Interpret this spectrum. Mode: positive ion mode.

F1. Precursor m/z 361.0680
> 50 %: 361.069 [precursor]
10–50 %: 100.113
≤ 10 %: 59.061; 79.055 [C6H7+]; 81.071 [C6H9+]; 91.055 [C7H7+]; 93.070 [C7H9+]; 95.050 [C6H7O+]; 95.086 [C7H11+]; 99.045 [C5H7O2+]; 107.086 [C8H11+]; 119.086 [C9H11+]; 121.065 [C8H9O+]; 143.085 [C11H11+]; 189.014; 213.147; 343.191; 345.169
Call: Likely formula C16H18O7 ([M+K]+, ion C16H18KO7+). Another ion of the same compound would help confirm this. RT = 7.0 min

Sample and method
Species named by the depositors: Water
Study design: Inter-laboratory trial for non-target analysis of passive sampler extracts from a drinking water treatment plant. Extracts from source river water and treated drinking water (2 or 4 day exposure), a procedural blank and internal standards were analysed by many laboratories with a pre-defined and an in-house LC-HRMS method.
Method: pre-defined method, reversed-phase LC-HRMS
Material: river water passive sampler extract
